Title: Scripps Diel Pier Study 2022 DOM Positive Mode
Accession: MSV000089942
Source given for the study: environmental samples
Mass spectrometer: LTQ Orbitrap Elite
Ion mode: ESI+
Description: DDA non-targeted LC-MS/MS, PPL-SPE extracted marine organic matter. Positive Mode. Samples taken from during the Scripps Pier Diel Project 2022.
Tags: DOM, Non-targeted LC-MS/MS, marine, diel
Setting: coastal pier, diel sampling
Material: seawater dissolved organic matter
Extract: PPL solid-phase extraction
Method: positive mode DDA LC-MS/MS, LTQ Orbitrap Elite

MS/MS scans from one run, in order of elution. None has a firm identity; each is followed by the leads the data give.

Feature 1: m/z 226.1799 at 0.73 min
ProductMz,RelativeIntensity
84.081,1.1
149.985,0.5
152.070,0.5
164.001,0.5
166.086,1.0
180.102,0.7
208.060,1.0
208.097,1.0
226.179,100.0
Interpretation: Ion formula probably C13H24NO2+.

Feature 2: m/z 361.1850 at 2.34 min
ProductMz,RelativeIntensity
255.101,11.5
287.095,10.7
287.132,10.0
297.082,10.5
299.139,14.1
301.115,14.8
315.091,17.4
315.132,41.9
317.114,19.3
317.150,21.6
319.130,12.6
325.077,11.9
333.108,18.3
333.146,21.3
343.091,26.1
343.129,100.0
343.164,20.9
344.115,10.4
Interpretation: No annotation.

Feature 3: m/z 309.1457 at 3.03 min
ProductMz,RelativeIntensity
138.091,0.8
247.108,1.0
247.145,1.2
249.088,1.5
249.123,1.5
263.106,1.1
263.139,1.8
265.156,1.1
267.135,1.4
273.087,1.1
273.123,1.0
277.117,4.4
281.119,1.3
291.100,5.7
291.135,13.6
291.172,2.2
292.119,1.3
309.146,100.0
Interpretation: Losses from the precursor: H2O to 291.135, C2H2O to 267.135, CH2O2 to 263.139.

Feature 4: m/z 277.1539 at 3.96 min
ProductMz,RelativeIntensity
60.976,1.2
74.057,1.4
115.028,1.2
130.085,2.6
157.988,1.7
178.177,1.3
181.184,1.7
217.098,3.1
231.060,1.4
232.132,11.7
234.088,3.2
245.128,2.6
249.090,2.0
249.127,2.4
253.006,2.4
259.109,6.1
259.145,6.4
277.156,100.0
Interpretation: Losses from the precursor: CH4O to 245.128, CH3NO to 232.132.

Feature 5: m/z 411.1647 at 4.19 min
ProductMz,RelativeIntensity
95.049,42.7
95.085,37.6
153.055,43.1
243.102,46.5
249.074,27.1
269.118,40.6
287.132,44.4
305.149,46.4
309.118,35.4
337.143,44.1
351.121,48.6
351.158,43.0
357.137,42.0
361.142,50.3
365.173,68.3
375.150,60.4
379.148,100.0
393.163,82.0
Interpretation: Fragments with one fitting formula: 95.085 C7H11+, 95.049 C6H7O+.

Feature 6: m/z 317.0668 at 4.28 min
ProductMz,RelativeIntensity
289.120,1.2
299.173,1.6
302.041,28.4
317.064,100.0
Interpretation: Tentative formulas, best first: C17H17O2S2+ (60% of fragment height).

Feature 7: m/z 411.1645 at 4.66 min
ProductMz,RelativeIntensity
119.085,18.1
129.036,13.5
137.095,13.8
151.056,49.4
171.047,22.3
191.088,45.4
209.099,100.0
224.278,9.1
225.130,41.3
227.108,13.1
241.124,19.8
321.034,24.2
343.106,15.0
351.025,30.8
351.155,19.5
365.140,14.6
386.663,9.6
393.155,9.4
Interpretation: Ion formula probably C20H27O9+. This ion alone may not settle the call.

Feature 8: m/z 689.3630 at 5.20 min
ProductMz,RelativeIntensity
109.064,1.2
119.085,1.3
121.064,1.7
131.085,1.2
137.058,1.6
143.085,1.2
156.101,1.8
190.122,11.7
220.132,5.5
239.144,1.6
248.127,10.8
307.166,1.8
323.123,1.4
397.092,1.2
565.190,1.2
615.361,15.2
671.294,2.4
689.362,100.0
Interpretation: Losses from the precursor: C2H2O3 to 615.361. Fragments with one fitting formula: 156.101 C8H14NO2+, 143.085 C11H11+, 131.085 C10H11+, 121.064 C8H9O+, 119.085 C9H11+.
